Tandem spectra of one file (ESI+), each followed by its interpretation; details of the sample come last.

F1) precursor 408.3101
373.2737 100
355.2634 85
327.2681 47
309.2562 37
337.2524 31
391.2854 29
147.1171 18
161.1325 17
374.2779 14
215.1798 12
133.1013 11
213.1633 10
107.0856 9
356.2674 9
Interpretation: [M+NH4]+ of C24H38O4; best candidate, uncertain: 12-Ketolithocholic acid, CC(CCC(=O)O)C1CCC2C3CCC4CC(O)CCC4(C)C3CC(=O)C12C. Likely class: Steroids and steroid derivatives. RT 5.3 min.
Assigned peaks: 107.0856 = C8H11+ | 133.1013 = C10H13+ | 147.1171 = C11H15+ | 161.1325 = C12H17+ | 213.1633 = C16H21+ | 215.1798 = C16H23+ | 309.2562 = C23H33+ (CH9NO4 lost) | 327.2681 = C23H35O+ (CH7NO3 lost) | 337.2524 = C24H33O+ (H9NO3 lost) | 355.2634 = C24H35O2+ (2 H2O + NH3 lost) | 373.2737 = C24H37O3+ (H2O + NH3 lost) | 391.2854 = C24H39O4+ (NH3 lost)
Structure candidates for C24H38O4 [M+NH4]+, most likely first: 12-Ketolithocholic acid, CC(CCC(=O)O)C1CCC2C3CCC4CC(O)CCC4(C)C3CC(=O)C12C 56% | 7beta-Hydroxy-12-oxo-5beta-cholan-24-oic Acid, CC(CCC(=O)O)C1CCC2C3C(O)CC4CCCCC4(C)C3CC(=O)C12C 7% | 3a,7k-chenodeoxy-cholic-acid, CC(CCC(=O)O)C1CCC2C3C(=O)CC4CC(O)CCC4(C)C3CCC12C 6% | not listed 31%

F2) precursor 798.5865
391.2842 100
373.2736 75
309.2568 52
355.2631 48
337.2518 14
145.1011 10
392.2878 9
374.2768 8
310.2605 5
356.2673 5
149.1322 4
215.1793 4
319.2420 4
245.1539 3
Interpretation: [2M+NH4]+ of C24H38O4; best candidate, uncertain: 12-Ketolithocholic acid, CC(CCC(=O)O)C1CCC2C3CCC4CC(O)CCC4(C)C3CC(=O)C12C. Likely class: Steroids and steroid derivatives. Another ion of the same compound would help confirm this. RT 5.4 min.
Assigned peaks: 145.1011 = C11H13+ | 149.1322 = C11H17+ | 309.2568 = C23H33+ | 337.2518 = C24H33O+ | 355.2631 = C24H35O2+ | 373.2736 = C24H37O3+ | 391.2842 = C24H39O4+

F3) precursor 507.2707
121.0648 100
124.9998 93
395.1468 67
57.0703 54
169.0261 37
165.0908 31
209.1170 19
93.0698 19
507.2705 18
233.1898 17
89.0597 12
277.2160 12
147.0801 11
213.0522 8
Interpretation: Likely CC(C)(C)CC(C)(C)c1ccc(OCCOCCOCCOCCOCCOP(=O)(O)O)cc1 (C24H43O9P, [M+H]+). RT 5.6 min.
Assigned peaks: 57.0703 = C4H9+ (*C(C)(C)C) | 89.0597 = C4H9O2+ | 93.0698 = C7H9+ | 121.0648 = C8H9O+ | 124.9998 = C2H6O4P+ | 147.0801 = C10H11O+ | 165.0908 = C10H13O2+ | 169.0261 = C4H10O5P+ (*CCOCCOP(=O)(O)O) | 209.1170 = C12H17O3+ | 213.0522 = C6H14O6P+ (*CCOCCOCCOP(=O)(O)O) | 233.1898 = C16H25O+ (*CCOc1ccc(C(C)(C)CC(C)(C)C)cc1) | 277.2160 = C18H29O2+ (*CCOCCOc1ccc(C(C)(C)CC(C)(C)C)cc1) | 395.1468 = C16H28O9P+ (*c1ccc(OCCOCCOCCOCCOCCOP(=O)(O)O)cc1) | 507.2705 = C24H44O9P+ precursor
Structure candidates for C24H43O9P [M+H]+, most likely first: CC(C)(C)CC(C)(C)c1ccc(OCCOCCOCCOCCOCCOP(=O)(O)O)cc1 75% | not listed 25%

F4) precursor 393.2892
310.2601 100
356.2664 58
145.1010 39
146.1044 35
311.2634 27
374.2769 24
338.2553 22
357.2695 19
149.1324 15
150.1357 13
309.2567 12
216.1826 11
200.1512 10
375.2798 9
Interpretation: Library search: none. No formula scored well. By mass alone: 149.1324 C11H17+, 145.1010 C11H13+. RT 5.4 min.

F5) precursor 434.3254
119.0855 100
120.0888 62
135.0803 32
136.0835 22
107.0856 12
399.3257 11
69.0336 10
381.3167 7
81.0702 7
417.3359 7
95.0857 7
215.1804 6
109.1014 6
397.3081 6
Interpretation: Ion formula C26H44NO4+; adduct and structure open. A better scan would help confirm this. RT 5.5 min.
Assigned peaks: 69.0336 = C4H5O+ | 81.0702 = C6H9+ | 95.0857 = C7H11+ | 107.0856 = C8H11+ | 109.1014 = C8H13+ | 119.0855 = C9H11+ | 135.0803 = C9H11O+ | 215.1804 = C16H23+

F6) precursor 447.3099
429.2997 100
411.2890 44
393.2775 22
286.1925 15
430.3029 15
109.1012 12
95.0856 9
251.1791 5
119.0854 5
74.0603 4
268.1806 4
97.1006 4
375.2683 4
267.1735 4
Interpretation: C27H43O5+; most likely C27H42O5 as [M+H]+. No structure assigned. Likely class: Steroids and steroid derivatives. RT 5.3 min.
Assigned peaks: 95.0856 = C7H11+ | 109.1012 = C8H13+ | 119.0854 = C9H11+ | 286.1925 = C19H26O2+• | 393.2775 = C27H37O2+ (3 H2O lost) | 411.2890 = C27H39O3+ (2 H2O lost) | 429.2997 = C27H41O4+ (H2O lost)

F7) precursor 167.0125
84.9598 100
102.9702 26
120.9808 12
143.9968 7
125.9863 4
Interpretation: Likely calcium adduct ion: CaC5H7N2O2+. RT 5.6 min.

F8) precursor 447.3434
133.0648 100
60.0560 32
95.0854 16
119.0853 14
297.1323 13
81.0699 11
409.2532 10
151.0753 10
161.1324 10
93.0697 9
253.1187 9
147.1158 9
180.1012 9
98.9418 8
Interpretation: Best ion formula, uncertain: C28H47O4+. A better scan would help confirm this. RT 5.4 min.
Assigned peaks: 81.0699 = C6H9+ | 93.0697 = C7H9+ | 95.0854 = C7H11+ | 119.0853 = C9H11+ | 133.0648 = C9H9O+ | 151.0753 = C9H11O2+ | 161.1324 = C12H17+

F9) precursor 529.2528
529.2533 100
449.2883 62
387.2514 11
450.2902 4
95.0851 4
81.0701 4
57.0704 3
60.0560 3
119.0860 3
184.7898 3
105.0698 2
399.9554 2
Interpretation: Likely CC(C)(C)CC(C)(C)c1ccc(OCCOCCOCCOCCOCCOP(=O)(O)O)cc1 (C24H43O9P, [M+Na]+). Another ion of the same compound would help confirm this. RT 5.6 min.
Assigned peaks: 57.0704 = C4H9+ (*C(C)(C)C) | 81.0701 = C6H9+ | 95.0851 = C7H11+ | 105.0698 = C8H9+ | 119.0860 = C9H11+ | 449.2883 = C24H42NaO6+ (HPO3 lost) | 529.2533 = C24H43NaO9P+ precursor

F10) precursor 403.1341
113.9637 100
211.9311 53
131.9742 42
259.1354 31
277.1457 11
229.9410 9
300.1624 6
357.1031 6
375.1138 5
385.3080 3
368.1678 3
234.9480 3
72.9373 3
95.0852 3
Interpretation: Likely iron adduct ion: FeC16H31N2O4S+. RT 5.6 min.

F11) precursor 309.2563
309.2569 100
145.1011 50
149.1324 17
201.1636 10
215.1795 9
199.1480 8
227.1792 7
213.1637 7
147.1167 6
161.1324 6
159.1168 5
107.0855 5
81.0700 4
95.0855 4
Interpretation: Best ion formula, uncertain: C23H33+. Another ion of the same compound would help confirm this. RT 5.4 min.
Assigned peaks: 81.0700 = C6H9+ | 95.0855 = C7H11+ | 107.0855 = C8H11+ | 145.1011 = C11H13+ | 147.1167 = C11H15+ | 149.1324 = C11H17+ | 159.1168 = C12H15+ | 161.1324 = C12H17+ | 199.1480 = C15H19+ | 201.1636 = C15H21+ | 213.1637 = C16H21+ (C7H12 lost) | 215.1795 = C16H23+ (C7H10 lost) | 227.1792 = C17H23+ (C6H10 lost) | 309.2569 = C23H33+ precursor

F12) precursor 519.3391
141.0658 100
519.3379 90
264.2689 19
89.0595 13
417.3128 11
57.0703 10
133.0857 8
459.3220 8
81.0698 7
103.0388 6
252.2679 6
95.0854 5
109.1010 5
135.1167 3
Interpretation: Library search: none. No formula scored well. By mass alone: 141.0658 C6H9N2O2+, 103.0388 C4H7O3+, 95.0854 C7H11+, 89.0595 C4H9O2+, 81.0698 C6H9+, 57.0703 C4H9+. RT 5.7 min.

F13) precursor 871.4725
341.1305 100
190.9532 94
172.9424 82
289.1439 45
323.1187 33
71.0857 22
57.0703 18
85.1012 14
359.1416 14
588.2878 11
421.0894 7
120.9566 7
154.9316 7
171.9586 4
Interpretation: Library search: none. No formula scored well. By mass alone: 85.1012 C6H13+, 71.0857 C5H11+, 57.0703 C4H9+. RT 5.6 min.

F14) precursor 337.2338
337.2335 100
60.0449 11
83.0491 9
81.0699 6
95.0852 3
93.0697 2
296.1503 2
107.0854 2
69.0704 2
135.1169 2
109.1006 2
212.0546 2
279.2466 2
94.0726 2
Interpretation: Best ion formula, uncertain: C18H34NaO4+. Another ion of the same compound would help confirm this. RT 5.5 min.
Assigned peaks: 69.0704 = C5H9+ | 81.0699 = C6H9+ | 83.0491 = C5H7O+ | 93.0697 = C7H9+ | 95.0852 = C7H11+ | 107.0854 = C8H11+ | 109.1006 = C8H13+ | 135.1169 = C10H15+ | 337.2335 = C18H34NaO4+ precursor

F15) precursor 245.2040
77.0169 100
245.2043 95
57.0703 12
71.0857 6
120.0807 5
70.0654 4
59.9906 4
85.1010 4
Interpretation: [M+H]+ of C13H28N2S; a weak lead is dodecyl carbamimidothioate, CCCCCCCCCCCCSC(=N)N or something close to it. Likely class: Thioethers. RT 5.6 min.
Assigned peaks: 57.0703 = C4H9+ | 71.0857 = C5H11+ | 245.2043 = C13H29N2S+ precursor
Structure candidates for C13H28N2S [M+H]+, most likely first: dodecyl carbamimidothioate, CCCCCCCCCCCCSC(=N)N 57% | not listed 43%

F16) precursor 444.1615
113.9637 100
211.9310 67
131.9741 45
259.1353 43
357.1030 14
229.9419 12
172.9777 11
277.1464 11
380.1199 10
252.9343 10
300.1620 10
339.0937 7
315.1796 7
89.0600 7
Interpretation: Likely iron adduct ion: FeC18H34N3O4S+. RT 5.7 min.

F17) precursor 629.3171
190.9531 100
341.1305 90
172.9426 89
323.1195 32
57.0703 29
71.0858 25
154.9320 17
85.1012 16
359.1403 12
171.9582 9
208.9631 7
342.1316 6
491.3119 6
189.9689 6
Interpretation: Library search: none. No formula scored well. By mass alone: 85.1012 C6H13+, 71.0858 C5H11+, 57.0703 C4H9+. RT 5.6 min.

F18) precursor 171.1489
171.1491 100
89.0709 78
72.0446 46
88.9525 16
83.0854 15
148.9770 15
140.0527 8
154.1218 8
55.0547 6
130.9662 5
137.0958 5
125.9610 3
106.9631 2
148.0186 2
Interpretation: [M+H]+ of C9H18N2O; best candidate, uncertain: 3-Cyclohexyl-1,1-dimethylurea, CN(C)C(=O)NC1CCCCC1. A better scan would help confirm this. RT 5.6 min.
Assigned peaks: 55.0547 = C4H7+ | 72.0446 = C3H6NO+ (C6H13N lost) | 83.0854 = C6H11+ (C3H8N2O lost) | 89.0709 = C3H9N2O+ (C6H10 lost) | 154.1218 = C9H16NO+ (NH3 lost) | 171.1491 = C9H19N2O+ precursor
Structure candidates for C9H18N2O [M+H]+, most likely first: 3-Cyclohexyl-1,1-dimethylurea, CN(C)C(=O)NC1CCCCC1 69% | not listed 31%

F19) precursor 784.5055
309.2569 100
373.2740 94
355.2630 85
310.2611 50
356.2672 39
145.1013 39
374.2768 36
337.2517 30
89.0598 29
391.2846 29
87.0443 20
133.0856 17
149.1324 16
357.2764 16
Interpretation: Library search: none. No formula scored well. By mass alone: 149.1324 C11H17+, 145.1013 C11H13+, 89.0598 C4H9O2+, 87.0443 C4H7O2+. RT 5.4 min.

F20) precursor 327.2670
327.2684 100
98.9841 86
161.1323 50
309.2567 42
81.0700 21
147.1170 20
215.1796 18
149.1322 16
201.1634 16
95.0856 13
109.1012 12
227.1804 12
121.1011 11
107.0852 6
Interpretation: Ion formula C23H35O+; adduct and structure open. RT 5.3 min.
Assigned peaks: 81.0700 = C6H9+ | 95.0856 = C7H11+ | 107.0852 = C8H11+ | 109.1012 = C8H13+ | 121.1011 = C9H13+ | 147.1170 = C11H15+ | 149.1322 = C11H17+ | 161.1323 = C12H17+ | 201.1634 = C15H21+ | 215.1796 = C16H23+ | 227.1804 = C17H23+ | 309.2567 = C23H33+ (H2O lost) | 327.2684 = C23H35O+ precursor
Structure candidates, most likely first: C=C1C=CCC23CCC4C(CCC5CC(O)CCC54C)C2CCC13 as [M+H]+ 23% | C#CC(C)C1CCC2C3CC=C4CC(O)CCC4(C)C3CCC12C as [M+H]+ 10% | C=C=CC(O)C1CCC2C3CCC4CC(O)CCC4(C)C3CCC12C as [M+H-H2O]+ 5% | not listed 62%

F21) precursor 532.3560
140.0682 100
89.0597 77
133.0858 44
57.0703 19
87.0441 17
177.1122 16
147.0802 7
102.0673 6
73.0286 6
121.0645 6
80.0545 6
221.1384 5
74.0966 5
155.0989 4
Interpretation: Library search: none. No formula scored well. By mass alone: 89.0597 C4H9O2+, 87.0441 C4H7O2+, 73.0286 C3H5O2+, 57.0703 C4H9+. RT 5.7 min.

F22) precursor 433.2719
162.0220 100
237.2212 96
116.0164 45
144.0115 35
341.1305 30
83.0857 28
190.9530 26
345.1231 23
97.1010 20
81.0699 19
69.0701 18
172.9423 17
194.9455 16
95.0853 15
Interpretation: Best ion formula, uncertain: C21H41N2O5S+. RT 5.7 min.
Assigned peaks: 69.0701 = C5H9+ | 81.0699 = C6H9+ | 83.0857 = C6H11+ | 95.0853 = C7H11+ | 97.1010 = C7H13+ | 116.0164 = C4H6NOS+ | 144.0115 = C5H6NO2S+ | 162.0220 = C5H8NO3S+ | 237.2212 = C16H29O+
Structure candidates for C21H40N2O5S [M+H]+, most likely first: CCCCCCCCCCCCCC(O)CC(=O)NC(CS)C(=O)NCC(=O)O (in silico) 18% | not listed 82%

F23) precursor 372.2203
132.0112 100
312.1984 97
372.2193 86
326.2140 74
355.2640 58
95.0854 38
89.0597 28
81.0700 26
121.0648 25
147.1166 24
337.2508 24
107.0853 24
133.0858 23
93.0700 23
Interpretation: C19H34NO4S+; most likely C19H33NO4S as [M+H]+. No structure assigned. RT 5.2 min.
Assigned peaks: 81.0700 = C6H9+ | 93.0700 = C7H9+ | 95.0854 = C7H11+ | 107.0853 = C8H11+ | 121.0648 = C8H9O+ | 132.0112 = C4H6NO2S+ | 147.1166 = C11H15+ | 312.1984 = C17H30NO2S+ (C2H4O2 lost) | 326.2140 = C18H32NO2S+ (CH2O2 lost) | 372.2193 = C19H34NO4S+ precursor

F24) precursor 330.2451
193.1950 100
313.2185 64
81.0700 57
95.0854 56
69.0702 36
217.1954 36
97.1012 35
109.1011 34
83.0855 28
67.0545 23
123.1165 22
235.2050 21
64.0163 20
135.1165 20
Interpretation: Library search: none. Ranked ion formulas (unconfirmed): C18H36NO2S+ (92% of fragment height). Under C18H36NO2S+: main product ions: 313.2185 C18H33O2S+, 235.2050 C16H27O+, 217.1954 C16H25+, 193.1950 C14H25+, 135.1165 C10H15+, 123.1165 C9H15+, 109.1011 C8H13+, 97.1012 C7H13+, 95.0854 C7H11+, 83.0855 C6H11+, 81.0700 C6H9+, 69.0702 C5H9+, 67.0545 C5H7+. Neutral losses: NH3 to 313.2185. RT 5.6 min.

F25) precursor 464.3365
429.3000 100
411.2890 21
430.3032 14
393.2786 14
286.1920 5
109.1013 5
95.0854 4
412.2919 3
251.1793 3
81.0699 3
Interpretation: C27H46NO5+; most likely C27H42O5 as [M+NH4]+. No structure assigned. RT 5.3 min.
Assigned peaks: 109.1013 = C8H13+ | 393.2786 = C27H37O2+ (H9NO3 lost) | 411.2890 = C27H39O3+ (2 H2O + NH3 lost) | 429.3000 = C27H41O4+ (H2O + NH3 lost)

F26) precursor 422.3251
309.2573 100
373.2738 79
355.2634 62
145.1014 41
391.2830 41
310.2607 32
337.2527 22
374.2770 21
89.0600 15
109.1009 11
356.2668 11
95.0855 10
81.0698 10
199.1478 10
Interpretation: Likely methyl (3alpha)-3-hydroxy-12-oxocholan-24-oate, COC(=O)CCC(C)C1CCC2C3CCC4CC(O)CCC4(C)C3CC(=O)C12C or a close isomer (C25H40O4, [M+NH4]+). Likely class: Steroids and steroid derivatives. RT 5.4 min.
Assigned peaks: 81.0698 = C6H9+ | 95.0855 = C7H11+ | 109.1009 = C8H13+ | 145.1014 = C11H13+ | 199.1478 = C15H19+ | 309.2573 = C23H33+ | 337.2527 = C24H33O+ (CH11NO3 lost) | 355.2634 = C24H35O2+ (CH9NO2 lost) | 373.2738 = C24H37O3+ (CH7NO lost) | 391.2830 = C24H39O4+ (CH5N lost)
Structure candidates for C25H40O4 [M+NH4]+, most likely first: methyl (3alpha)-3-hydroxy-12-oxocholan-24-oate, COC(=O)CCC(C)C1CCC2C3CCC4CC(O)CCC4(C)C3CC(=O)C12C 19% | COC(=O)CCC(C)C1CCC2C3CCC4CCCCC4(C)C3C(O)C(=O)C12C 7% | COC1CCC2(C)C(CCC3C2CC(=O)C2(C)C(C(C)CCC(=O)O)CCC32)C1 5% | not listed 69%

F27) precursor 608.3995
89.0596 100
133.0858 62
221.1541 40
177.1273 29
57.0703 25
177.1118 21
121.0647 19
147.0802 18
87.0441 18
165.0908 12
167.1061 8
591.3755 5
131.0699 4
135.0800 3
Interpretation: [M+NH4]+ of C30H54O11; a weak lead is CCCCc1ccc(OCCOCCOCCOCCOCCOCCOCCOCCOCCOCCO)cc1 or something close to it. Likely class: Benzene and substituted derivatives. RT 5.3 min.
Assigned peaks: 57.0703 = C4H9+ | 87.0441 = C4H7O2+ | 89.0596 = C4H9O2+ | 121.0647 = C8H9O+ | 133.0858 = C6H13O3+ | 147.0802 = C10H11O+ | 165.0908 = C10H13O2+ | 167.1061 = C10H15O2+ | 177.1118 = C8H17O4+ | 177.1273 = C12H17O+ | 221.1541 = C14H21O2+ | 591.3755 = C30H55O11+ (NH3 lost)
Structure candidates for C30H54O11 [M+NH4]+, most likely first: CCCCc1ccc(OCCOCCOCCOCCOCCOCCOCCOCCOCCOCCO)cc1 24% | CC(C)(C)c1ccc(OCCOCCOCCOCCOCCOCCOCCOCCOCCOCCO)cc1 (in silico) 9% | not listed 67%

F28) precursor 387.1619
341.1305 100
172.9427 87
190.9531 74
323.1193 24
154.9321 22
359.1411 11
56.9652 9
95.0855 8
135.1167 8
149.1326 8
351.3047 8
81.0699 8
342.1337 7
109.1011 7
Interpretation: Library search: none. No formula scored well. By mass alone: 149.1326 C11H17+, 135.1167 C10H15+, 109.1011 C8H13+, 95.0855 C7H11+, 81.0699 C6H9+. RT 5.6 min.

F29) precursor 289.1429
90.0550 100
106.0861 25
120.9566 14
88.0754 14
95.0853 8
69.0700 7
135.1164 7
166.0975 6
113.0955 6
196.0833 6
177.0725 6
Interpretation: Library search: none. No formula scored well. By mass alone: 135.1164 C10H15+, 106.0861 C4H12NO2+, 95.0853 C7H11+, 90.0550 C3H8NO2+, 88.0754 C4H10NO+, 69.0700 C5H9+. RT 5.6 min.

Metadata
Organism or sample type: Homo sapiens
Acquired on: Q Exactive
Treatment: stored in buffer
Method: C18 RP UHPLC positive, Q Exactive
Material: stool
Title: Neurogerm Core buffer-stored samples.
